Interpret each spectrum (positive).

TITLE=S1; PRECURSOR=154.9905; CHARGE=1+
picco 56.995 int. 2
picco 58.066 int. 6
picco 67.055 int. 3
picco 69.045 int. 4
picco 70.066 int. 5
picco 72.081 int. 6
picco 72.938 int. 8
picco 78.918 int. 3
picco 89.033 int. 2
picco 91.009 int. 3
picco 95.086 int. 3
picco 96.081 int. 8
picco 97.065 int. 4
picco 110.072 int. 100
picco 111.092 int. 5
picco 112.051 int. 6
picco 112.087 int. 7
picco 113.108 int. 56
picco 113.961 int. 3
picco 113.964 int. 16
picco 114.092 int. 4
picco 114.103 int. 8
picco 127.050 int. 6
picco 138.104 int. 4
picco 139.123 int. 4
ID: Reads as inorganic or metal-containing ion. This scan alone may not settle the call. Confidence 0.78. tR 6.8 min.

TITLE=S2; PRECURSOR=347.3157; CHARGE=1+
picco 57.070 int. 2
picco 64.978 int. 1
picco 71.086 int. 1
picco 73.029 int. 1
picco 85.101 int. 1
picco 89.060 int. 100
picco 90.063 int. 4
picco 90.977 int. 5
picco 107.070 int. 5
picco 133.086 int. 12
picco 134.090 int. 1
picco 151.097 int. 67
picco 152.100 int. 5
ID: [M+H]+ of C20H42O4; probably 2-[2-(2-tetradecoxyethoxy)ethoxy]ethanol, CCCCCCCCCCCCCCOCCOCCOCCO or a near isomer. Confidence 0.74. tR 6.7 min.
Peaks: 107.070 C4H11O3+; 151.097 C6H15O4+ (loss of C14H28)
Ranked candidates for C20H42O4 [M+H]+: 2-[2-(2-tetradecoxyethoxy)ethoxy]ethanol, CCCCCCCCCCCCCCOCCOCCOCCO, p=0.74; something else, p=0.26

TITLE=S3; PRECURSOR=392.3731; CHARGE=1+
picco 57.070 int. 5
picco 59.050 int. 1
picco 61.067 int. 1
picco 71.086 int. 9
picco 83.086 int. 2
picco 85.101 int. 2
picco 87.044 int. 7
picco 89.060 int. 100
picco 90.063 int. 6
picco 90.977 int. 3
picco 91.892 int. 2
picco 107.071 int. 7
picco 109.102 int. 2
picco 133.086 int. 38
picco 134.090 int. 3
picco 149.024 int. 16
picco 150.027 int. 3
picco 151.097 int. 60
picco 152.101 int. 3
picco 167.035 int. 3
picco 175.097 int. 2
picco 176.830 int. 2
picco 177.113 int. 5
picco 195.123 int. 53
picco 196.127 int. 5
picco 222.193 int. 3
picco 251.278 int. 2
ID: [M+NH4]+ of C22H46O4; a weak lead is 2-[2-(2-hexadecoxyethoxy)ethoxy]ethanol, CCCCCCCCCCCCCCCCOCCOCCOCCO or something close to it. Confidence 0.54. tR 6.7 min.
Peaks: 57.070 C4H9+; 71.086 C5H11+; 87.044 C4H7O2+; 107.071 C4H11O3+; 151.097 C6H15O4+
Ranked candidates for C22H46O4 [M+NH4]+: 2-[2-(2-hexadecoxyethoxy)ethoxy]ethanol, CCCCCCCCCCCCCCCCOCCOCCOCCO, p=0.54; something else, p=0.46

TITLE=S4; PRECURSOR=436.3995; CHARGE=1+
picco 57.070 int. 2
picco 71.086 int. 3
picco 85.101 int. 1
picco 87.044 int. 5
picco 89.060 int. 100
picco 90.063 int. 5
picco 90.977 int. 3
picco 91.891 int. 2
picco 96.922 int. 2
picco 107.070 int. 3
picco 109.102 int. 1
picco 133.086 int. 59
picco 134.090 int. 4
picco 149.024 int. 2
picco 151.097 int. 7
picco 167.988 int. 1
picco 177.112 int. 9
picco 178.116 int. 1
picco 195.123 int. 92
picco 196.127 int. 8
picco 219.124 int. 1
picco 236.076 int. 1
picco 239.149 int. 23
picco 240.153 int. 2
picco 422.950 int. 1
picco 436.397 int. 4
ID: [M+NH4]+ of C24H50O5; a weak lead is 2-[2-[2-(2-hexadecoxyethoxy)ethoxy]ethoxy]ethanol, CCCCCCCCCCCCCCCCOCCOCCOCCOCCO or something close to it. Class: Organooxygen compounds. Confidence 0.50. tR 6.6 min.
Peaks: 87.044 C4H7O2+; 151.097 C6H15O4+; 195.123 C8H19O5+; 436.397 C24H54NO5+ precursor
Ranked candidates for C24H50O5 [M+NH4]+: 2-[2-[2-(2-hexadecoxyethoxy)ethoxy]ethoxy]ethanol, CCCCCCCCCCCCCCCCOCCOCCOCCOCCO, p=0.50; something else, p=0.50

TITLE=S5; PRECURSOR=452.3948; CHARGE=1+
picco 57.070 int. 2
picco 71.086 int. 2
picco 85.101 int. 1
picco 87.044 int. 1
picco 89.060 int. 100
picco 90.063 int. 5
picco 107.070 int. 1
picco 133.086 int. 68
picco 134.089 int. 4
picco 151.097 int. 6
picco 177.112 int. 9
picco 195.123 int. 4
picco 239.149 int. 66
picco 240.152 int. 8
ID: [M+NH4]+ of C24H50O6; probably CCCCCCCCCCCCCCOCCOCCOCCOCCOCCO or a near isomer. Confidence 0.75. tR 6.6 min.
Peaks: 151.097 C6H15O4+; 239.149 C10H23O6+
Ranked candidates for C24H50O6 [M+NH4]+: CCCCCCCCCCCCCCOCCOCCOCCOCCOCCO, p=0.75; something else, p=0.25

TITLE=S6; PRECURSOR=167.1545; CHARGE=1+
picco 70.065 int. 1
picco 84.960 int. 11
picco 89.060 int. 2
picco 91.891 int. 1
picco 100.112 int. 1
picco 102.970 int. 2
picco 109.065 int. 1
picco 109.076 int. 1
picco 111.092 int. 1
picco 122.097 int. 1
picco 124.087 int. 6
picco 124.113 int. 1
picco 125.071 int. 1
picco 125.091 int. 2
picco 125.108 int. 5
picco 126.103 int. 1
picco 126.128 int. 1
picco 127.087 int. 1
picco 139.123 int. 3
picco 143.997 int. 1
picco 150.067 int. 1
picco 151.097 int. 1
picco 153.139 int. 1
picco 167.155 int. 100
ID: Tentative composition C10H19N2+. This spectrum alone may not be enough to confirm it. tR 6.7 min.

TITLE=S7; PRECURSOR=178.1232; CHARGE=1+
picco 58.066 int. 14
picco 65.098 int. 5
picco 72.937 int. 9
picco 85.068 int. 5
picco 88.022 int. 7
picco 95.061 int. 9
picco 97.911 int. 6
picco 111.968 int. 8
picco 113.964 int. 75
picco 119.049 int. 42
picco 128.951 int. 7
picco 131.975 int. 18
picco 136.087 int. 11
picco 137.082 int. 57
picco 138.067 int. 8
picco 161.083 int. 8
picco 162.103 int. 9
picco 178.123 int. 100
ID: C11H16NO+; most likely C11H16NO as [M]+. No structure assigned. tR 6.9 min.

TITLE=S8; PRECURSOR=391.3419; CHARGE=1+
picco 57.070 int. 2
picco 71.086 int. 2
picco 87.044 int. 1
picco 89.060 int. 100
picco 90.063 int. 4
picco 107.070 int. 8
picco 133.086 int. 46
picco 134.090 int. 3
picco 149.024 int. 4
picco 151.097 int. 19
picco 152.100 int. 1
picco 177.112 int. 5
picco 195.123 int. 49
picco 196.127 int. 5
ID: [M+H]+ of C22H46O5; probably 2-[2-[2-(2-tetradecoxyethoxy)ethoxy]ethoxy]ethanol, CCCCCCCCCCCCCCOCCOCCOCCOCCO or a near isomer. Class: Organooxygen compounds. Confidence 0.72. tR 6.6 min.
Peaks: 107.070 C4H11O3+; 151.097 C6H15O4+; 195.123 C8H19O5+ (loss of C14H28)
Ranked candidates for C22H46O5 [M+H]+: 2-[2-[2-(2-tetradecoxyethoxy)ethoxy]ethoxy]ethanol, CCCCCCCCCCCCCCOCCOCCOCCOCCO, p=0.72; something else, p=0.28

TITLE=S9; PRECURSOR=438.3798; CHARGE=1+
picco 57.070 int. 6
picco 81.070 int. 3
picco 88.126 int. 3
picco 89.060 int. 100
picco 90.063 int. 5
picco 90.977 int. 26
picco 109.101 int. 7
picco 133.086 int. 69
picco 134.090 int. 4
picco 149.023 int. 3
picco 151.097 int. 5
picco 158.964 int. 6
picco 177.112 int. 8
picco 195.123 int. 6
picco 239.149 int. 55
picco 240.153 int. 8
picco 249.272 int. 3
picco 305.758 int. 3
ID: C23H52NO6+; most likely C23H48O6 as [M+NH4]+. No structure assigned. Confidence 0.90. tR 6.8 min.
Peaks: 57.070 C4H9+; 109.101 C8H13+; 151.097 C6H15O4+; 195.123 C8H19O5+; 239.149 C10H23O6+ (loss of C13H29N)
Ranked candidates for C23H48O6 [M+NH4]+: 2-[2-[2-[2-(2-tridecoxyethoxy)ethoxy]ethoxy]ethoxy]ethanol, CCCCCCCCCCCCCOCCOCCOCCOCCOCCO, p=0.13; CCCCCCCCCCCC(C)OCCOCCOCCOCCOCCO (in silico), p=0.08; CCCCCCCC(CCCCC)OCCOCCOCCOCCOCCO, p=0.03; something else, p=0.76

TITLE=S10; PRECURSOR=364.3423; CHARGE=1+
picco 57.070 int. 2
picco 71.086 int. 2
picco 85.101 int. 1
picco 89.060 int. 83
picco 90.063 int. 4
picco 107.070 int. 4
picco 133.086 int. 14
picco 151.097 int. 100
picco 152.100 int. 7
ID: [M+NH4]+ of C20H42O4; a weak lead is 2-[2-(2-tetradecoxyethoxy)ethoxy]ethanol, CCCCCCCCCCCCCCOCCOCCOCCO or something close to it. Confidence 0.59. tR 6.6 min.
Peaks: 107.070 C4H11O3+; 151.097 C6H15O4+
Ranked candidates for C20H42O4 [M+NH4]+: 2-[2-(2-tetradecoxyethoxy)ethoxy]ethanol, CCCCCCCCCCCCCCOCCOCCOCCO, p=0.59; something else, p=0.41

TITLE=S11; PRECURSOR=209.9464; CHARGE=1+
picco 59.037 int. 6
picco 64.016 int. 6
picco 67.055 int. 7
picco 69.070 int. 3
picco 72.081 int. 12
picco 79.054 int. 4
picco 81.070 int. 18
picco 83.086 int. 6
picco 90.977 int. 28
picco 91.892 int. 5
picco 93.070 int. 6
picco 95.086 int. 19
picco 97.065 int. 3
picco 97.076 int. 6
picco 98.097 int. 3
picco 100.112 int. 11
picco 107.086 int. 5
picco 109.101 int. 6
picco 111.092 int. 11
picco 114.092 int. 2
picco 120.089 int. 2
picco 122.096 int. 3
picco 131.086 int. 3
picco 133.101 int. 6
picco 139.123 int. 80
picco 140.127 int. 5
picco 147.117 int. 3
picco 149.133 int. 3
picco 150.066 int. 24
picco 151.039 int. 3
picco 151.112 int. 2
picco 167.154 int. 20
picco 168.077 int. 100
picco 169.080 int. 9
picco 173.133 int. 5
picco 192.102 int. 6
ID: No confident formula. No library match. tR 6.9 min.

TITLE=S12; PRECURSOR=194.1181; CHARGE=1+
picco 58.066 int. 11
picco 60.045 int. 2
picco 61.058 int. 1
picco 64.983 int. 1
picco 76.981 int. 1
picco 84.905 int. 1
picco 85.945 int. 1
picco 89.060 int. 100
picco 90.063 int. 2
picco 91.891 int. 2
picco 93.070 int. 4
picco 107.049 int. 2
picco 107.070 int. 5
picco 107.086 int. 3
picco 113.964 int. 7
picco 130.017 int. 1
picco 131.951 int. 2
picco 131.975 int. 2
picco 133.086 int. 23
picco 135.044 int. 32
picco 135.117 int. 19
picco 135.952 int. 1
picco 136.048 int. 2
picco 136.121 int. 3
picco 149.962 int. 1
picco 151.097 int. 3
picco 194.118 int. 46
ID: Tentative composition C11H16NO2+. Confidence 0.80. tR 6.6 min.
Peaks: 58.066 C3H8N+ (loss of C8H8O2); 93.070 C7H9+ (loss of C4H7NO2); 135.044 C8H7O2+ (loss of C3H9N); 135.117 C10H15+ (loss of CHNO2); 194.118 C11H16NO2+ precursor
Ranked candidates: (3-carboxyphenyl)methyl-trimethylazanium, C[N+](C)(C)Cc1cccc(C(=O)O)c1 as [M]+, p=0.30; (4-carboxyphenyl)methyl-trimethylazanium, C[N+](C)(C)Cc1ccc(C(=O)O)cc1 as [M]+, p=0.17; 1,3-Benzodioxolylbutanamine, CCC(N)Cc1ccc2c(c1)OCO2 as [M+H]+, p=0.07; something else, p=0.46

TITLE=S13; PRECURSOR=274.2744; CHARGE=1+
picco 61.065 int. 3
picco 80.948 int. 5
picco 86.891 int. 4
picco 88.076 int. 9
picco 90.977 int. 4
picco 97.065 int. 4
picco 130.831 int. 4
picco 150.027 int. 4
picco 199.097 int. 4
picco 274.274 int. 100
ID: Composition C16H36NO2+; not identified further. tR 6.9 min.

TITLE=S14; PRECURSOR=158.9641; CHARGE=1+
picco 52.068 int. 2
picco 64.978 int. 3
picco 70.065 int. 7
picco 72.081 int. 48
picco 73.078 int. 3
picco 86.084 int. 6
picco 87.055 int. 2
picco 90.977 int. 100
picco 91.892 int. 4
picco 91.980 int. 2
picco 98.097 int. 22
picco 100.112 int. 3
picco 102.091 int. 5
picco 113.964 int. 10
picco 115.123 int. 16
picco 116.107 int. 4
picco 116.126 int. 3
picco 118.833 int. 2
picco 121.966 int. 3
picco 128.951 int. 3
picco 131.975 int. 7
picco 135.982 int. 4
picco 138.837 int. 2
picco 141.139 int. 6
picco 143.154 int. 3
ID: Reads as inorganic or metal-containing ion. This scan alone may not settle the call. Confidence 0.78. tR 6.7 min.

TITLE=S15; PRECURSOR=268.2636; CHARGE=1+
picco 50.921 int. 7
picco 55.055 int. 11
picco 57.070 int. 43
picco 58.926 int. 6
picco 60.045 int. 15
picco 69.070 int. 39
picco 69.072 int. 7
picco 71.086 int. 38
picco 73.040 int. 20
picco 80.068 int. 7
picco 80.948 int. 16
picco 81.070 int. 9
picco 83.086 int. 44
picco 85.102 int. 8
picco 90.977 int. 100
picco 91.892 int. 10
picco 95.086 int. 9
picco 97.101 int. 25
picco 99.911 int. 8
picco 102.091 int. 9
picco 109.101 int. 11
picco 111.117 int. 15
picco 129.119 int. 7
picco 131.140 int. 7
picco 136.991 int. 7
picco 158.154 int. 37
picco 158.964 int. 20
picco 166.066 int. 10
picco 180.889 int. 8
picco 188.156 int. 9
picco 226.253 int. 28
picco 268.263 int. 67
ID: Composition C17H34NO+; not identified further. Confidence 0.99. tR 6.7 min.
Peaks: 55.055 C4H7+; 57.070 C4H9+; 60.045 C2H6NO+; 69.070 C5H9+ (loss of C12H25NO); 71.086 C5H11+ (loss of C12H23NO); 81.070 C6H9+ (loss of C11H25NO); 83.086 C6H11+ (loss of C11H23NO); 85.102 C6H13+ (loss of C11H21NO); 95.086 C7H11+ (loss of C10H23NO); 97.101 C7H13+ (loss of C10H21NO); 102.091 C5H12NO+ (loss of C12H22); 109.101 C8H13+ (loss of C9H21NO); 111.117 C8H15+ (loss of C9H19NO); 158.154 C9H20NO+ (loss of C8H14); 226.253 C15H32N+ (loss of C2H2O); 268.263 C17H34NO+ precursor
Ranked candidates for C17H33NO [M+H]+: N-[(E)-pentadec-2-enyl]acetamide, CCCCCCCCCCCCC=CCNC(C)=O, p=0.28; something else, p=0.72

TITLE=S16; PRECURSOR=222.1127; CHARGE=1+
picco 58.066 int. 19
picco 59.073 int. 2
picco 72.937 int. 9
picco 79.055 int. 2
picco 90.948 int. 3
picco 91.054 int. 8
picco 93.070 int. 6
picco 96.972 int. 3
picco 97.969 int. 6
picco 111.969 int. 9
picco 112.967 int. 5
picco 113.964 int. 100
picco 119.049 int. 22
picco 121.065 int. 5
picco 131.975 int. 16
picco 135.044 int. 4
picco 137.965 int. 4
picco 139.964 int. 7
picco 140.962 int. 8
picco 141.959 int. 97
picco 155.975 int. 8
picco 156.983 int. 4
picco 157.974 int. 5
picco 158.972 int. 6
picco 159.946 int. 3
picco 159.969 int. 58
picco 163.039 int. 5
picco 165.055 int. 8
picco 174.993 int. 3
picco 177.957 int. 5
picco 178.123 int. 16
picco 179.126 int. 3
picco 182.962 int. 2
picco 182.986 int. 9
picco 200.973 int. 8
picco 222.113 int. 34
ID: Tentative composition C12H16NO3+. Some main peaks are unassigned, so the spectrum may be mixed. tR 6.8 min.

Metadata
MS platform: Q Exactive
Sample: run type: blank
Dataset: U19 T1000 Serum Untargeted Metabolomics
Tags: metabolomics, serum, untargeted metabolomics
